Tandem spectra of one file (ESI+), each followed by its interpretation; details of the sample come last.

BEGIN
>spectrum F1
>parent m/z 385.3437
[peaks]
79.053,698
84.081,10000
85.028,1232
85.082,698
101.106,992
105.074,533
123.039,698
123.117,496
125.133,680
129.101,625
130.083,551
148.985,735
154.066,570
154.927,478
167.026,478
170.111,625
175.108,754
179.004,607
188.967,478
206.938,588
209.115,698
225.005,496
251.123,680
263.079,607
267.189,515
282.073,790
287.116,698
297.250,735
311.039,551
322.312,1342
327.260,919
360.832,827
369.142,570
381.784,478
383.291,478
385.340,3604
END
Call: C22H45N2O3+; most likely C22H44N2O3 as [M+H]+. No structure assigned. Class: Carboxylic acids and derivatives. It comes off at 295 s.
Annotated peaks: 79.053 C6H7+; 84.081 C5H10N+; 85.028 C4H5O2+; 123.117 C9H15+; 125.133 C9H17+; 175.108 C7H15N2O3+; 322.312 C21H40NO+; 385.340 C22H45N2O3+ (precursor)

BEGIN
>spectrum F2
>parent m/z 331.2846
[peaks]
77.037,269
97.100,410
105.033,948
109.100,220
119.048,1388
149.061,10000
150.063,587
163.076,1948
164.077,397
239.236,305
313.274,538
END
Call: Tentative composition C19H39O4+. This scan alone may not settle the call. It comes off at 301 s.

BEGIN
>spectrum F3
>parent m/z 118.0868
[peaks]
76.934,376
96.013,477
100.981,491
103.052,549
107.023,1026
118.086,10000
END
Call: Composition C5H12NO2+; not identified further. It comes off at 245 s.

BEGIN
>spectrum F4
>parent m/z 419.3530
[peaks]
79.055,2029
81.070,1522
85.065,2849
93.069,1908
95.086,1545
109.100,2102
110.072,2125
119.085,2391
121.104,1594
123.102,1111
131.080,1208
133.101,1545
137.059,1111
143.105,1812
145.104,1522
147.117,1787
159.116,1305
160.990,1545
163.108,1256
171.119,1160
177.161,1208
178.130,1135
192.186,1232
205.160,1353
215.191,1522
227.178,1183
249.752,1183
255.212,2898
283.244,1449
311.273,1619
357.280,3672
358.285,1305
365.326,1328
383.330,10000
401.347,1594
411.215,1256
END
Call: Composition C27H47O3+; not identified further. It comes off at 272 s.

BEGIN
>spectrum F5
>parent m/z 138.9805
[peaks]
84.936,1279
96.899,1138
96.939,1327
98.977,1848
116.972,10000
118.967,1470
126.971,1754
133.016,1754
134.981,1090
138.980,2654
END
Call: Likely inorganic or metal-containing ion. It comes off at 470 s.

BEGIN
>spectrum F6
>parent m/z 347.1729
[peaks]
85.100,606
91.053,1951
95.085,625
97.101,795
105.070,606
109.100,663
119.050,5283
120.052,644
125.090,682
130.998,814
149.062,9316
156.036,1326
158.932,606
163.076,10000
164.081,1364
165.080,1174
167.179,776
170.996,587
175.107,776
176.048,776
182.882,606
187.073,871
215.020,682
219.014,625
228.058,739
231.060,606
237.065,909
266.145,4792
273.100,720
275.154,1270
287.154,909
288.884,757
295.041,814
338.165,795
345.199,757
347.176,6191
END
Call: Small ions: 105.070 C8H9+, 95.085 C7H11+. It comes off at 301 s.

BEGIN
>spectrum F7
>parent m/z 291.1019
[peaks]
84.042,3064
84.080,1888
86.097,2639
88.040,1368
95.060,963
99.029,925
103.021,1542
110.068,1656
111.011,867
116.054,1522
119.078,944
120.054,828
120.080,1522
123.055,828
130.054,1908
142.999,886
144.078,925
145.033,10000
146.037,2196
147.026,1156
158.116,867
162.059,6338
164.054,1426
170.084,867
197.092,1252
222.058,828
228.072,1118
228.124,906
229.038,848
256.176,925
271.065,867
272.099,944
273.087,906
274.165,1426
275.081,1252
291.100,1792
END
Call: [M+H]+ of C11H18N2O5S; a weak lead is Glutamyl-S-allylcysteine, C=CCSCC(NC(=O)CCC(N)C(=O)O)C(=O)O or something close to it. Class: Carboxylic acids and derivatives. It comes off at 155 s.
Annotated peaks: 84.080 C5H10N+; 86.097 C5H12N+; 88.040 C3H6NO2+; 95.060 C5H7N2+; 103.021 C4H7OS+; 111.011 C2H7O3S+; 120.080 C8H10N+; 123.055 C6H7N2O+; 145.033 C6H9O2S+; 147.026 C9H7S+; 162.059 C6H12NO2S+; 164.054 C9H10NS+; 197.092 C9H13N2O3+; 228.124 C11H18NO4+; 291.100 C11H19N2O5S+ (precursor)
Possible structures for C11H18N2O5S [M+H]+ (probability): Glutamyl-S-allylcysteine, C=CCSCC(NC(=O)CCC(N)C(=O)O)C(=O)O, p=34%; CC=CSCC(NC(=O)CCC(N)C(=O)O)C(=O)O, p=31%; something else, p=35%

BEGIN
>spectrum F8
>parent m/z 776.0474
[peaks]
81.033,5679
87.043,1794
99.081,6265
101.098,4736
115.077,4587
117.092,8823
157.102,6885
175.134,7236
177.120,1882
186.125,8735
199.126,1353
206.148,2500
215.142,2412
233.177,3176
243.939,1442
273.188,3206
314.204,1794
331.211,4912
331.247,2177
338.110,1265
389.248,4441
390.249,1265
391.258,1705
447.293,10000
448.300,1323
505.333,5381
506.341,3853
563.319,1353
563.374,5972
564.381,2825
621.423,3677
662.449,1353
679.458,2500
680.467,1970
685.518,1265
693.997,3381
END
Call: Small ions: 117.092 C6H13O2+, 99.081 C6H11O+. It comes off at 505 s.

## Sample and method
Species: Homo sapiens
MS platform: maXis
Recent antibiotic use: <1 month
Material: stool
Extract: ethanol extraction
Data set: CMI - UVA Fecal Metabolomics 10.11.2018
